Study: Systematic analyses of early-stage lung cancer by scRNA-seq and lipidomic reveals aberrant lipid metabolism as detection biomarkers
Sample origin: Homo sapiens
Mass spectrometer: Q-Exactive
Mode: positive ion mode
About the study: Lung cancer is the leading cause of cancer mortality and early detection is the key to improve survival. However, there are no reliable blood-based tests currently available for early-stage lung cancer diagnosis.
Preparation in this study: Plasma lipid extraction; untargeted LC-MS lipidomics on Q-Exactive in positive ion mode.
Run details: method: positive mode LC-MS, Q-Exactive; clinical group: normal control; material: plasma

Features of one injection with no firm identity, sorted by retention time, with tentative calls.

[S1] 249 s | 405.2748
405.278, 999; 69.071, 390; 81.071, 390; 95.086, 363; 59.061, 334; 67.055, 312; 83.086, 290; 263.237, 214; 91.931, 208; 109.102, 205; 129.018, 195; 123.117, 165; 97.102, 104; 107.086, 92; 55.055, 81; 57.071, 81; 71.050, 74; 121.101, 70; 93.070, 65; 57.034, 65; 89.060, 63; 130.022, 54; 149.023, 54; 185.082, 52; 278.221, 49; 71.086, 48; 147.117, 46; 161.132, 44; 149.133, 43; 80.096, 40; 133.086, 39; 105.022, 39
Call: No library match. Formula: undetermined. Small ions: 149.133 C11H17+, 121.101 C9H13+, 109.102 C8H13+, 107.086 C8H11+, 97.102 C7H13+, 95.086 C7H11+, 93.070 C7H9+, 89.060 C4H9O2+, 83.086 C6H11+, 81.071 C6H9+, 71.086 C5H11+, 69.071 C5H9+, 67.055 C5H7+, 59.061 C2H7N2+, 57.071 C4H9+, 57.034 C3H5O+, 55.055 C4H7+. Often a marker: 89.060 (polyethylene glycol unit); isomers are possible.

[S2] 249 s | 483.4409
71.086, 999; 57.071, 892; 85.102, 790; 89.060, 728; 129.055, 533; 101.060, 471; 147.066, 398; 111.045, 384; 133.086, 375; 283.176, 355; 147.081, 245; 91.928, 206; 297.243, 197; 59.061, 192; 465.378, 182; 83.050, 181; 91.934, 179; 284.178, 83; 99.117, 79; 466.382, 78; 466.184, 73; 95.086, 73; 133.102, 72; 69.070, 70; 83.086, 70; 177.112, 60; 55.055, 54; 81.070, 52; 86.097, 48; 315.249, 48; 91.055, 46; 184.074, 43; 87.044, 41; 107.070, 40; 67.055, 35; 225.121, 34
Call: Ion C30H59O4+, likely [M+H]+ of C30H58O4; structure open. Class: Fatty Acyls. Confidence 0.76.
Fragment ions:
  297.243 = C18H33O3+
  147.081 = C10H11O+
  147.066 = C6H11O4+
  133.102 = C10H13+
  129.055 = C6H9O3+
  111.045 = C6H7O2+
  101.060 = C5H9O2+
  99.117 = C7H15+
  95.086 = C7H11+
  91.055 = C7H7+
  87.044 = C4H7O2+
  85.102 = C6H13+
  83.086 = C6H11+
  83.050 = C5H7O+
  81.070 = C6H9+
  71.086 = C5H11+
  69.070 = C5H9+
  57.071 = C4H9+
  55.055 = C4H7+
Structure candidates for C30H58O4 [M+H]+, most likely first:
  bis(10-methylundecyl) hexanedioate, CC(C)CCCCCCCCCOC(=O)CCCCC(=O)OCCCCCCCCCC(C)C (0.07)
  didodecyl hexanedioate, CCCCCCCCCCCCOC(=O)CCCCC(=O)OCCCCCCCCCCCC (0.04)
  something else (0.89)

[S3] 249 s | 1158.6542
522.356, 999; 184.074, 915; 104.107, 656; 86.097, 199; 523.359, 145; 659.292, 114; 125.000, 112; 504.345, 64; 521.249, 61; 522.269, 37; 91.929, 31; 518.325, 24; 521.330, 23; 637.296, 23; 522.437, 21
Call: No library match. Formula: undetermined. Small ions: 104.107 C5H14NO+, 86.097 C5H12N+. Often a marker: 104.107 (choline); isomers are possible.

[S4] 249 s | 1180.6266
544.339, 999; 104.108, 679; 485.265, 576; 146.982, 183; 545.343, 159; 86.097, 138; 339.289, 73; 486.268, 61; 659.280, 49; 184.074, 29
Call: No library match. Formula: undetermined. Small ions: 104.108 C5H14NO+, 86.097 C5H12N+. Often a marker: 104.108 (choline); isomers are possible.

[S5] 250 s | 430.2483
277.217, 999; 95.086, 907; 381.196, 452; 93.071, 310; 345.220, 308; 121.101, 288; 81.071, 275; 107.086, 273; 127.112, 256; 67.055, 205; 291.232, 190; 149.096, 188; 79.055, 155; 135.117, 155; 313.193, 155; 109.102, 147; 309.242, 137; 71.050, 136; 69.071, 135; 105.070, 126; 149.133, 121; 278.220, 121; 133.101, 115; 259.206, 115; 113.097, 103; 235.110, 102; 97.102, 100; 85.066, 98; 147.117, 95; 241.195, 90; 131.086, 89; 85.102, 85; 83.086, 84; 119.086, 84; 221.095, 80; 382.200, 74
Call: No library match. Candidate ion formulas, none certain: C27H32N3O2+ 0.30. Small ions: 149.133 C11H17+, 147.117 C11H15+, 135.117 C10H15+, 133.101 C10H13+, 131.086 C10H11+, 121.101 C9H13+, 119.086 C9H11+, 109.102 C8H13+, 107.086 C8H11+, 105.070 C8H9+, 97.102 C7H13+, 95.086 C7H11+, 93.071 C7H9+, 85.102 C6H13+, 85.066 C5H9O+, 83.086 C6H11+, 81.071 C6H9+, 79.055 C6H7+, 71.050 C4H7O+, 69.071 C5H9+, 67.055 C5H7+.

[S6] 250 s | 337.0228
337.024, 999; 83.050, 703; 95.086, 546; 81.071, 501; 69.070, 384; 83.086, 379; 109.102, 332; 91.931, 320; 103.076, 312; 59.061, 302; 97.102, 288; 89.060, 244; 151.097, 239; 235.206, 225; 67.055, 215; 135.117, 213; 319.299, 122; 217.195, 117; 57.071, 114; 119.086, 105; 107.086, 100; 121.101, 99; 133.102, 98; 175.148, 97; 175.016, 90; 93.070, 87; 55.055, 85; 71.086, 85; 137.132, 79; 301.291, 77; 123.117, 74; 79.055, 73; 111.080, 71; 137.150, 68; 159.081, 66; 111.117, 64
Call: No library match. Candidate ion formulas, none certain: C11H15O8P2+ 0.14. Small ions: 135.117 C10H15+, 133.102 C10H13+, 123.117 C9H15+, 121.101 C9H13+, 119.086 C9H11+, 111.117 C8H15+, 109.102 C8H13+, 107.086 C8H11+, 97.102 C7H13+, 95.086 C7H11+, 93.070 C7H9+, 89.060 C4H9O2+, 83.086 C6H11+, 81.071 C6H9+, 79.055 C6H7+, 71.086 C5H11+, 69.070 C5H9+, 67.055 C5H7+, 59.061 C2H7N2+, 57.071 C4H9+, 55.055 C4H7+. Often a marker: 89.060 (polyethylene glycol unit); isomers are possible.

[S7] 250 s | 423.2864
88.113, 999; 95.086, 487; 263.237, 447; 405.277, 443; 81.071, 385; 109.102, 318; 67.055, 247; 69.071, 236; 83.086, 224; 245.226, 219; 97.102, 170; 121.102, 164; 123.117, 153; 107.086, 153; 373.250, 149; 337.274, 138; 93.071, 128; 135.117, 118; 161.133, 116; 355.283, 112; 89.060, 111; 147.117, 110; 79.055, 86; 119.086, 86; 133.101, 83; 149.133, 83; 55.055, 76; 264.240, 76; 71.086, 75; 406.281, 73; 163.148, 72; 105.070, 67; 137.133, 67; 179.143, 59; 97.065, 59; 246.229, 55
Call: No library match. Candidate ion formulas, none certain: C23H39N2O5+ 0.70. Top candidate: [M+H]+ of C23H38N2O5. Assuming C23H39N2O5+: assigned ions: 405.277 C23H37N2O4+, 373.250 C22H33N2O3+, 337.274 C21H37O3+, 263.237 C18H31O+, 245.226 C18H29+, 179.143 C12H19O+, 163.148 C12H19+, 161.133 C12H17+, 149.133 C11H17+, 147.117 C11H15+, 137.133 C10H17+, 135.117 C10H15+, 133.101 C10H13+, 123.117 C9H15+, 121.102 C9H13+, 119.086 C9H11+, 109.102 C8H13+, 107.086 C8H11+, 105.070 C8H9+, 97.102 C7H13+, 97.065 C6H9O+, 95.086 C7H11+, 93.071 C7H9+, 88.113 C5H14N+, 83.086 C6H11+, 81.071 C6H9+, 79.055 C6H7+, 71.086 C5H11+, 69.071 C5H9+, 67.055 C5H7+, 55.055 C4H7+. Losses from the precursor: H2O to 405.277.

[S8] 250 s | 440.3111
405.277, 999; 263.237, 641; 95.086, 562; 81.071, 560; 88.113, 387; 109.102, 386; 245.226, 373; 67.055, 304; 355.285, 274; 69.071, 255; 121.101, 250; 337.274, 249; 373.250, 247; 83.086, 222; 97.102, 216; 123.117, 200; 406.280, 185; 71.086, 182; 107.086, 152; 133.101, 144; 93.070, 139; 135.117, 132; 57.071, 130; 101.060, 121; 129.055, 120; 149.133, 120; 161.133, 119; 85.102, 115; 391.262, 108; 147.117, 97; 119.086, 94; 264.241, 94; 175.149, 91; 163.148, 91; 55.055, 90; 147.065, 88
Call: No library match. Candidate ion formulas, none certain: C23H42N3O5+ 0.24. Losses from the precursor: H2O + NH3 to 405.277. Small ions: 149.133 C11H17+, 147.117 C11H15+, 135.117 C10H15+, 133.101 C10H13+, 123.117 C9H15+, 121.101 C9H13+, 119.086 C9H11+, 109.102 C8H13+, 107.086 C8H11+, 97.102 C7H13+, 95.086 C7H11+, 93.070 C7H9+, 88.113 C5H14N+, 85.102 C6H13+, 83.086 C6H11+, 81.071 C6H9+, 71.086 C5H11+, 69.071 C5H9+, 67.055 C5H7+, 57.071 C4H9+, 55.055 C4H7+.
